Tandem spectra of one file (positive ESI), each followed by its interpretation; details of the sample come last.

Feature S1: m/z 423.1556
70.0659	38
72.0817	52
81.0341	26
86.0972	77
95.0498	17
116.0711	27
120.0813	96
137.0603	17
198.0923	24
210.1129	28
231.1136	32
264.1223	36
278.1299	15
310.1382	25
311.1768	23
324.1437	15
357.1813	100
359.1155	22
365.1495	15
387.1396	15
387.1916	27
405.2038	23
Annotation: Low-mass fragments fit 120.0813 C8H10N+, 116.0711 C5H10NO2+, 95.0498 C6H7O+, 86.0972 C5H12N+, 81.0341 C5H5O+, 72.0817 C4H10N+, 70.0659 C4H8N+. Often a marker: 120.0813 (phenylalanine immonium), 86.0972 (leucine or isoleucine immonium), 70.0659 (proline immonium); isomers are possible. Retention time: 8.8 min.

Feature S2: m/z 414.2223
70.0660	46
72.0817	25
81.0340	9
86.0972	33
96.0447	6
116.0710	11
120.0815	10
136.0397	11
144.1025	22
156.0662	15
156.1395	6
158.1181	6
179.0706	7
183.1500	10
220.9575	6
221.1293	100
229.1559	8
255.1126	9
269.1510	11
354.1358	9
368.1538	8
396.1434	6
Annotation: Low-mass fragments fit 158.1181 C8H16NO2+, 156.1395 C9H18NO+, 156.0662 C7H10NO3+, 144.1025 C7H14NO2+, 120.0815 C8H10N+, 116.0710 C5H10NO2+, 96.0447 C5H6NO+, 86.0972 C5H12N+, 81.0340 C5H5O+, 70.0660 C4H8N+. Often a marker: 86.0972 (leucine or isoleucine immonium), 70.0660 (proline immonium); isomers are possible. Retention time: 8.8 min.

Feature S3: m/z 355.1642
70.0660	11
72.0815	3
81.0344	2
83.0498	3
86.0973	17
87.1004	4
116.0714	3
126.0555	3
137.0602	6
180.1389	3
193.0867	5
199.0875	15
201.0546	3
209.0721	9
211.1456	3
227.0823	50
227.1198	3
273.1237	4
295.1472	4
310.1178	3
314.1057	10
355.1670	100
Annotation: Tentative composition C20H23N2O4+. A better scan would help confirm this. Retention time: 8.8 min.
Peak assignments: 70.0660 = C4H8N+; 72.0815 = C4H10N+; 81.0344 = C5H5O+; 83.0498 = C5H7O+; 86.0973 = C5H12N+; 116.0714 = C5H10NO2+; 126.0555 = C6H8NO2+; 137.0602 = C8H9O2+; 180.1389 = C11H18NO+ (C9H5NO3 lost); 193.0867 = C11H13O3+ (C9H10N2O lost); 199.0875 = C12H11N2O+ (C8H12O3 lost); 201.0546 = C12H9O3+ (C8H14N2O lost); 209.0721 = C13H9N2O+ (C7H14O3 lost); 227.0823 = C13H11N2O2+ (C7H12O2 lost); 227.1198 = C14H15N2O+ (C6H8O3 lost); 273.1237 = C15H17N2O3+ (C5H6O lost); 355.1670 = C20H23N2O4+ precursor

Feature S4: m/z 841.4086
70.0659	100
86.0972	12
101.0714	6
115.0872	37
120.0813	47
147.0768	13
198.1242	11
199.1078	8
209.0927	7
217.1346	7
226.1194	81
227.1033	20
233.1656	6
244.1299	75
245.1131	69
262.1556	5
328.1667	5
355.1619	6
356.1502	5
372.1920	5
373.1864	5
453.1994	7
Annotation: Low-mass fragments fit 147.0768 C5H11N2O3+, 120.0813 C8H10N+, 115.0872 C5H11N2O+, 101.0714 C4H9N2O+, 86.0972 C5H12N+, 70.0659 C4H8N+. Often a marker: 120.0813 (phenylalanine immonium), 70.0659 (proline immonium); isomers are possible. Retention time: 8.8 min.

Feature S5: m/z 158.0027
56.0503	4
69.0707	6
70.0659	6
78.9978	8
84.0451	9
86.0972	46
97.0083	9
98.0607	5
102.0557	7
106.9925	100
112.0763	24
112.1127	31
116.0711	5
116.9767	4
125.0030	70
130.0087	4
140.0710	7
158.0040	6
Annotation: No confident match or formula. Retention time: 8.8 min.

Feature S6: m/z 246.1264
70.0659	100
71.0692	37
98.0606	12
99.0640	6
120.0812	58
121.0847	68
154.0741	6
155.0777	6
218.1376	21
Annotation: Low-mass fragments fit 120.0812 C8H10N+, 98.0606 C5H8NO+, 70.0659 C4H8N+. Often a marker: 120.0812 (phenylalanine immonium), 70.0659 (proline immonium); isomers are possible. Ranked ion formulas (unconfirmed): C10H20N3O2S+ 0.14. Retention time: 8.8 min.

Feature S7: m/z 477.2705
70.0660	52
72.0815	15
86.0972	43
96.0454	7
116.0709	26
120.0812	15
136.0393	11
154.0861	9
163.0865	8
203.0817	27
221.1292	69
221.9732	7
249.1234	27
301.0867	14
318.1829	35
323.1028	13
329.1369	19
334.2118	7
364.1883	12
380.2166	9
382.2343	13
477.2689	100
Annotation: Low-mass fragments fit 120.0812 C8H10N+, 116.0709 C5H10NO2+, 96.0454 C5H6NO+, 86.0972 C5H12N+, 72.0815 C4H10N+, 70.0660 C4H8N+. Often a marker: 120.0812 (phenylalanine immonium), 86.0972 (leucine or isoleucine immonium), 70.0660 (proline immonium); isomers are possible. Retention time: 8.8 min.

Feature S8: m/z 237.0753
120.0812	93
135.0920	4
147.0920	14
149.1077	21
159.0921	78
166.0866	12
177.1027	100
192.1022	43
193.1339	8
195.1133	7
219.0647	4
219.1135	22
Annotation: No confident match or formula. Retention time: 8.8 min.

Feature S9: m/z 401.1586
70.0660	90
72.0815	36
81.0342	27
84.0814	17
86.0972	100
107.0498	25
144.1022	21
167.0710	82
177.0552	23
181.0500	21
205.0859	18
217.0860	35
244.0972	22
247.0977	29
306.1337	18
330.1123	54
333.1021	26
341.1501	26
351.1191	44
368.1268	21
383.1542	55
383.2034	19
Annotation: Low-mass fragments fit 144.1022 C7H14NO2+, 107.0498 C7H7O+, 86.0972 C5H12N+, 84.0814 C5H10N+, 81.0342 C5H5O+, 72.0815 C4H10N+, 70.0660 C4H8N+. Often a marker: 86.0972 (leucine or isoleucine immonium), 84.0814 (lysine or pipecolate immonium), 70.0660 (proline immonium); isomers are possible. Retention time: 8.8 min.

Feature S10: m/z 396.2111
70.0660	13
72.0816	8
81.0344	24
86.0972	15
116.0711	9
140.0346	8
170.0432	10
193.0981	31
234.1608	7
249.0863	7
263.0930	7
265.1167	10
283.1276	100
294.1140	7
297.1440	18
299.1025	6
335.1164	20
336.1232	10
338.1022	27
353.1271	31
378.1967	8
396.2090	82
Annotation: Low-mass fragments fit 140.0346 C6H6NO3+, 116.0711 C5H10NO2+, 86.0972 C5H12N+, 81.0344 C5H5O+, 72.0816 C4H10N+, 70.0660 C4H8N+. Retention time: 8.8 min.

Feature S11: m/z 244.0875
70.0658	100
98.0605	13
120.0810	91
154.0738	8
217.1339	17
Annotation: No annotation. Retention time: 8.8 min.

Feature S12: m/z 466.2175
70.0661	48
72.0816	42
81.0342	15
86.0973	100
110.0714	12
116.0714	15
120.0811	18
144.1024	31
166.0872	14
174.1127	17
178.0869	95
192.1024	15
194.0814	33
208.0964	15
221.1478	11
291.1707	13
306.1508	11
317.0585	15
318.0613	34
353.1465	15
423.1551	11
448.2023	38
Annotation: Low-mass fragments fit 166.0872 C9H12NO2+, 144.1024 C7H14NO2+, 120.0811 C8H10N+, 116.0714 C5H10NO2+, 110.0714 C5H8N3+, 86.0973 C5H12N+, 81.0342 C5H5O+, 72.0816 C4H10N+. Often a marker: 120.0811 (phenylalanine immonium), 86.0973 (leucine or isoleucine immonium); isomers are possible. Retention time: 8.8 min.

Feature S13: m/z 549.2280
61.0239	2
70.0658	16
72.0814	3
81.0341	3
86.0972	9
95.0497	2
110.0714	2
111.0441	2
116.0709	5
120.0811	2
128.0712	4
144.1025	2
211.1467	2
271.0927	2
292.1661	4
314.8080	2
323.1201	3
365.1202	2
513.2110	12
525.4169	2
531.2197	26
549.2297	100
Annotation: Neutral losses: H2O to 531.2197, 2 H2O to 513.2110. Low-mass fragments fit 144.1025 C7H14NO2+, 128.0712 C6H10NO2+, 120.0811 C8H10N+, 116.0709 C5H10NO2+, 110.0714 C5H8N3+, 95.0497 C6H7O+, 86.0972 C5H12N+, 81.0341 C5H5O+, 72.0814 C4H10N+, 70.0658 C4H8N+. Often a marker: 86.0972 (leucine or isoleucine immonium), 70.0658 (proline immonium); isomers are possible. Ranked ion formulas (unconfirmed): C19H38KN6O10+ 0.11. Retention time: 8.8 min.

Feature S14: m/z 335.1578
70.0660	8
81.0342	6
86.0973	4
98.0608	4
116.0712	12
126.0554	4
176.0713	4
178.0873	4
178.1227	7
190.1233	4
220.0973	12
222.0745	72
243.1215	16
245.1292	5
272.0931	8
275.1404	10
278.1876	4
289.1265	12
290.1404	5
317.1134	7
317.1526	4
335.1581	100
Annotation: Tentative composition C15H24N2NaO5+. Another ion of the same compound would help confirm this. Retention time: 8.8 min.
Peak assignments: 70.0660 = C4H8N+; 81.0342 = C5H5O+; 86.0973 = C5H12N+; 98.0608 = C5H8NO+; 116.0712 = C5H10NO2+; 126.0554 = C6H8NO2+; 176.0713 = C10H10NO2+ (C5H14NNaO3 lost); 178.0873 = C10H12NO2+ (C5H12NNaO3 lost); 178.1227 = C11H16NO+ (C4H8NNaO4 lost); 190.1233 = C12H16NO+ (C3H8NNaO4 lost); 220.0973 = C12H14NO3+ (C3H10NNaO2 lost); 222.0745 = C9H13NNaO4+ (C6H11NO lost); 243.1215 = C10H20NaO5+ (C5H4N2 lost); 245.1292 = C14H17N2O2+ (CH7NaO3 lost); 275.1404 = C15H19N2O3+ (H5NaO2 lost); 335.1581 = C15H24N2NaO5+ precursor

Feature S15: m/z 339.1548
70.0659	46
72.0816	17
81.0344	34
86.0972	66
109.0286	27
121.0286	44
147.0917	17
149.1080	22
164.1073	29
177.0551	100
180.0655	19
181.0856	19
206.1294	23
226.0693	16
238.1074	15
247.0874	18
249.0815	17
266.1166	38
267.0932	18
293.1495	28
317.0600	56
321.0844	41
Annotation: Tentative composition C16H23N2O6+. Retention time: 8.8 min.
Peak assignments: 70.0659 = C4H8N+; 72.0816 = C4H10N+; 81.0344 = C5H5O+; 86.0972 = C5H12N+; 109.0286 = C6H5O2+; 121.0286 = C7H5O2+; 147.0917 = C9H11N2+ (C7H12O6 lost); 149.1080 = C9H13N2+ (C7H10O6 lost); 164.1073 = C10H14NO+ (C6H9NO5 lost); 177.0551 = C10H9O3+ (C6H14N2O3 lost); 180.0655 = C9H10NO3+ (C7H13NO3 lost); 266.1166 = C14H18O5+•

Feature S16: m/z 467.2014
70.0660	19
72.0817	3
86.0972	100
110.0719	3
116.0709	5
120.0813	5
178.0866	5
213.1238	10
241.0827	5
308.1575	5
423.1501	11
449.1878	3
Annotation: Low-mass fragments fit 120.0813 C8H10N+, 116.0709 C5H10NO2+, 86.0972 C5H12N+, 70.0660 C4H8N+. Often a marker: 86.0972 (leucine or isoleucine immonium), 70.0660 (proline immonium); isomers are possible. Retention time: 8.8 min.

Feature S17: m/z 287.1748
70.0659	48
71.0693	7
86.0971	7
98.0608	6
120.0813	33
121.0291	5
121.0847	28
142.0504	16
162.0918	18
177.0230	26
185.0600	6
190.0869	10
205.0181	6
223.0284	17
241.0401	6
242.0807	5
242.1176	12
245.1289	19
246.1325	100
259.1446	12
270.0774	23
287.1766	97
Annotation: Neutral losses: C2H4 to 259.1446, C3H6 to 245.1289, C2H7N to 242.1176. Low-mass fragments fit 120.0813 C8H10N+, 98.0608 C5H8NO+, 86.0971 C5H12N+, 70.0659 C4H8N+. Often a marker: 120.0813 (phenylalanine immonium), 70.0659 (proline immonium); isomers are possible. Retention time: 8.8 min.

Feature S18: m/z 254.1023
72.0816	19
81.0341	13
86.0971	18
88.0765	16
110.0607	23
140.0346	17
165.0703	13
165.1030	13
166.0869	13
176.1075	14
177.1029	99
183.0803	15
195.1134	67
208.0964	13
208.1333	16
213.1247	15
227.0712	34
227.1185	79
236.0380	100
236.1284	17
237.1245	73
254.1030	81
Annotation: Tentative composition C12H16NO5+. Another ion of the same compound would help confirm this. Retention time: 8.8 min.

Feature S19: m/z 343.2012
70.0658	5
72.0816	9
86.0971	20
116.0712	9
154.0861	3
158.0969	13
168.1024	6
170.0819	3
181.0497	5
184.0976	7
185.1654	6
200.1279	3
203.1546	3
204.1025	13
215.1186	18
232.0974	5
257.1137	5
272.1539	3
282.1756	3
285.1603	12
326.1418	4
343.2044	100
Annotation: Ranked ion formulas (unconfirmed): C20H27N2O3+ 0.63. If right, neutral C20H26N2O3, [M+H]+. Assuming C20H27N2O3+: peaks explained: 285.1603 C17H21N2O2+, 232.0974 C13H14NO3+, 215.1186 C13H15N2O+, 204.1025 C12H14NO2+, 203.1546 C13H19N2+, 185.1654 C10H21N2O+, 184.0976 C9H14NO3+, 170.0819 C8H12NO3+, 168.1024 C9H14NO2+, 158.0969 C11H12N+, 154.0861 C8H12NO2+, 116.0712 C5H10NO2+, 86.0971 C5H12N+, 72.0816 C4H10N+, 70.0658 C4H8N+. Retention time: 8.8 min.

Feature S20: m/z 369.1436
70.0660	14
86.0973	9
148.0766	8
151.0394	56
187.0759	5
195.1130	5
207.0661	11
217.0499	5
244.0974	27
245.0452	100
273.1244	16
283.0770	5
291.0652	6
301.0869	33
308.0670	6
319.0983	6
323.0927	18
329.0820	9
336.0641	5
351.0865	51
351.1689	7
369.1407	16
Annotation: Low-mass fragments fit 86.0973 C5H12N+, 70.0660 C4H8N+. Retention time: 8.8 min.

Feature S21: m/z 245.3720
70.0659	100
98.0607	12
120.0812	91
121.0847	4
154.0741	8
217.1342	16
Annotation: No annotation. Retention time: 8.8 min.

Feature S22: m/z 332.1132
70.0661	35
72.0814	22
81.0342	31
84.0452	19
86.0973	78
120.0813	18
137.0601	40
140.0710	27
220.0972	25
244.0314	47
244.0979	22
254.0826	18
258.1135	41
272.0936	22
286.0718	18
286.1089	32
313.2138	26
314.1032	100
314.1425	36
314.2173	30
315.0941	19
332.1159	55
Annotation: Likely formula C17H17NO6 ([M+H]+, ion C17H18NO6+). Retention time: 8.8 min.
Peak assignments: 70.0661 = C4H8N+; 72.0814 = C4H10N+; 81.0342 = C5H5O+; 84.0452 = C4H6NO+; 86.0973 = C5H12N+; 120.0813 = C8H10N+; 137.0601 = C8H9O2+ (C9H9NO4 lost); 140.0710 = C7H10NO2+ (C10H8O4 lost); 220.0972 = C12H14NO3+ (C5H4O3 lost); 244.0979 = C14H14NO3+ (C3H4O3 lost); 254.0826 = C15H12NO3+ (C2H6O3 lost); 258.1135 = C15H16NO3+ (C2H2O3 lost); 272.0936 = C15H14NO4+ (C2H4O2 lost); 286.0718 = C15H12NO5+ (C2H6O lost); 286.1089 = C16H16NO4+ (CH2O2 lost); 314.1032 = C17H16NO5+ (H2O lost); 332.1159 = C17H18NO6+ precursor

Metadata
Source given for the study: cereal vinegar sediment (food)
MS platform: Q Exactive HF-X
Extract: 80% methanol
Method: positive mode, HSS T3, Q Exactive HF-X
Material: cereal vinegar sediment
Study: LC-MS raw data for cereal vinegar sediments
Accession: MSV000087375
